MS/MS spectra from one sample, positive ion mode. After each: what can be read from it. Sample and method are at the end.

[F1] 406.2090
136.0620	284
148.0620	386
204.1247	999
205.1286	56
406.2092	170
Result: Ranked ion formulas (unconfirmed): C19H28N5O5+ 0.23. Low-mass fragments fit 148.0620 C6H6N5+, 136.0620 C5H6N5+. Observed at 259 s.

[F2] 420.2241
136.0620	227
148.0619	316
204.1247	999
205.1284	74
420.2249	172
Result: Ranked ion formulas (unconfirmed): C20H30N5O5+ 0.23. Low-mass fragments fit 148.0619 C6H6N5+, 136.0620 C5H6N5+. Observed at 288 s.

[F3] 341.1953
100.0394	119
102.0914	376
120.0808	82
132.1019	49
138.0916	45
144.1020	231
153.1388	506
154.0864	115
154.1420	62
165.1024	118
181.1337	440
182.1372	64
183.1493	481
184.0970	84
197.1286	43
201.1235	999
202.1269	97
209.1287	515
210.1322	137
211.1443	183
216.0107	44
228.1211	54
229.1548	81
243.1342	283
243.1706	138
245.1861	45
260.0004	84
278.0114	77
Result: Low-mass fragments fit 165.1024 C9H13N2O+, 154.0864 C8H12NO2+, 153.1388 C9H17N2+, 144.1020 C7H14NO2+, 120.0808 C8H10N+, 102.0914 C5H12NO+, 100.0394 C4H6NO2+. Observed at 152 s.

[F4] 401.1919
128.1071	186	C7H14NO+
171.1130	40	C8H15N2O2+
185.1286	139	C9H17N2O2+
201.1234	81	C9H17N2O3+
227.1393	999	C11H19N2O3+
228.1429	55
257.1498	52	C12H21N2O4+
265.1550	88	C14H21N2O3+
293.1499	188	C15H21N2O4+
Result: Ion formula probably C18H29N2O8+. Confidence 0.57. Observed at 151 s.

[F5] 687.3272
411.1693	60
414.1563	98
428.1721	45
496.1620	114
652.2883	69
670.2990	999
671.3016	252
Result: Ranked ion formulas (unconfirmed): C37H46F3N2O7+ 0.13. Observed at 149 s.

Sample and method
Organism: Pseudomonas sp. OV529
Mass spectrometer: Q Exactive
Study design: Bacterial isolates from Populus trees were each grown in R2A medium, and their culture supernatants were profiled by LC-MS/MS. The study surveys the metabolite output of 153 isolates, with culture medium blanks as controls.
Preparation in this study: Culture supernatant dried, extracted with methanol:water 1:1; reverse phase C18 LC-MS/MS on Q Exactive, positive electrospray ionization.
This injection: strain: Pseudomonas sp. OV529; extract: methanol-water (1:1); method: C18 reverse phase, positive mode, Q Exactive; material: culture supernatant; medium: R2A
Project: Populus trees 153 microbial isolates
Keywords: Populus tree, Plant-microbiome
